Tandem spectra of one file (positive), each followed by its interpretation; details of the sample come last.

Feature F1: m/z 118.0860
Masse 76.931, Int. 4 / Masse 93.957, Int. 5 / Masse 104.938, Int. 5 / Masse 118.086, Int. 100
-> Best ion formula, uncertain: C5H12NO2+. RT 513 s.

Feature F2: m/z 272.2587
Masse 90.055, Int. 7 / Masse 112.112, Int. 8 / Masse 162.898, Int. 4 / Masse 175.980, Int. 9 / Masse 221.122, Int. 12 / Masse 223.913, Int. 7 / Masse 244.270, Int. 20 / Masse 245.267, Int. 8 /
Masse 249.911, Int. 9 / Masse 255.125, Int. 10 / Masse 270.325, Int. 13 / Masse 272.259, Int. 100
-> Best ion formula, uncertain: C16H34NO2+. RT 516 s.

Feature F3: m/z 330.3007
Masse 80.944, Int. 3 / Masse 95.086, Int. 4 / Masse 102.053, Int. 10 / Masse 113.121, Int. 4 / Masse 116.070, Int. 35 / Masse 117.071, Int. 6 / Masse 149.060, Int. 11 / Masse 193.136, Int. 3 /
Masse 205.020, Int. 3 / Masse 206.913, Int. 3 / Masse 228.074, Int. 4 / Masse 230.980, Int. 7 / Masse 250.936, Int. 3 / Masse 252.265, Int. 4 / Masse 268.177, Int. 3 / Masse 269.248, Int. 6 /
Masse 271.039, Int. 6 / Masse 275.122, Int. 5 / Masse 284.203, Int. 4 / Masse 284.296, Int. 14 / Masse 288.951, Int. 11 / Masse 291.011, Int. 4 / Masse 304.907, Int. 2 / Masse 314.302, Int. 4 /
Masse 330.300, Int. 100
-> Neutral losses: CH2O2 to 284.296. Best ion formula, uncertain: C19H40NO3+. RT 475 s.

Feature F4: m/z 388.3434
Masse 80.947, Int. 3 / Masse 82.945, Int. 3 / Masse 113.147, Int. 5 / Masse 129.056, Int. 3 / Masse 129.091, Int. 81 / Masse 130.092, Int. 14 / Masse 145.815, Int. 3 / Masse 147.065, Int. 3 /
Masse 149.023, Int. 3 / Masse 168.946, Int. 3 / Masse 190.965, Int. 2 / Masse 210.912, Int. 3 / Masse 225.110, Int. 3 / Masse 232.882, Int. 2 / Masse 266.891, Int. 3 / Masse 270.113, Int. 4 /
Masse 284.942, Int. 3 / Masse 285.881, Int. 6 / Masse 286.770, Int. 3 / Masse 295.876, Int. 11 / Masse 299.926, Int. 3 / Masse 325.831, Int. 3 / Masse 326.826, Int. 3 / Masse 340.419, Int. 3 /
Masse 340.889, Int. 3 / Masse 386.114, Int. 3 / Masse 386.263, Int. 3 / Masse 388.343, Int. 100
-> Best ion formula, uncertain: C22H46NO4+. This scan alone may not settle the call. RT 498 s.

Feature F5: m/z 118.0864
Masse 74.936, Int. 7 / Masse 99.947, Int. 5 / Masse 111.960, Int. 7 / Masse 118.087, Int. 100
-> Best ion formula, uncertain: C5H12NO2+. RT 515 s.

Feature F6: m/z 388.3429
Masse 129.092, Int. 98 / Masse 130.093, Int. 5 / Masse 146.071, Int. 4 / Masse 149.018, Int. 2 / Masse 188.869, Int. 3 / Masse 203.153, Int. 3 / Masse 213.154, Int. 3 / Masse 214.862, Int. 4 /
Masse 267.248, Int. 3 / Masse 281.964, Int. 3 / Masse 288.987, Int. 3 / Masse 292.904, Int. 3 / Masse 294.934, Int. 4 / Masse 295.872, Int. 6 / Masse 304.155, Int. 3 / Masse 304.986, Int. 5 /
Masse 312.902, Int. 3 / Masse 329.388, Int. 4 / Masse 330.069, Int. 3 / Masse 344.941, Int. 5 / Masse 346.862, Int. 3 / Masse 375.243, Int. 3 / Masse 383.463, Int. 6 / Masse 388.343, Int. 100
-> Best ion formula, uncertain: C22H46NO4+. This scan alone may not settle the call. RT 499 s.

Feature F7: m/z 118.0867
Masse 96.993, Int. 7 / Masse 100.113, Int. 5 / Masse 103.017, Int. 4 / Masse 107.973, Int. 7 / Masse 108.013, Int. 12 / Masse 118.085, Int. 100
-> The ion is C5H12NO2+. This scan alone may not settle the call. RT 481 s.

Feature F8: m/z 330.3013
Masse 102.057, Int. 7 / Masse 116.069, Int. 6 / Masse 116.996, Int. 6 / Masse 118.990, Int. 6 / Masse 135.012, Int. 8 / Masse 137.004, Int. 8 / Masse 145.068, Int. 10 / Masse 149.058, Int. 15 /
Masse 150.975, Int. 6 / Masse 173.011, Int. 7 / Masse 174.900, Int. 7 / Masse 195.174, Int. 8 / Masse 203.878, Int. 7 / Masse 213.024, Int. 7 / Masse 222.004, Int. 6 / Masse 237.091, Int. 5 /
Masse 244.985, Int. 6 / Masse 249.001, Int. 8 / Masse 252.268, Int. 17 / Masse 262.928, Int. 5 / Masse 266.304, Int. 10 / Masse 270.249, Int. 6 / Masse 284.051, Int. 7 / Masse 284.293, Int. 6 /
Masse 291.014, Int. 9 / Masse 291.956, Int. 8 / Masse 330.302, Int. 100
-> Best ion formula, uncertain: C19H40NO3+. RT 478 s.

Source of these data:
Organism or sample type: Mus musculus
Instrument: Bruker impact HD (Q-TOF)
Study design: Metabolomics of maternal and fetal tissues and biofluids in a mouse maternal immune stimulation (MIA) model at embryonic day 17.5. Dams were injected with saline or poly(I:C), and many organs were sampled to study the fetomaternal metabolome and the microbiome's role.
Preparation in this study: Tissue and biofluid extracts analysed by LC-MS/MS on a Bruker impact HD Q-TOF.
Time: embryonic day 17.5
Material: urine
Treatment: poly(I:C) (maternal immune stimulation)
Title: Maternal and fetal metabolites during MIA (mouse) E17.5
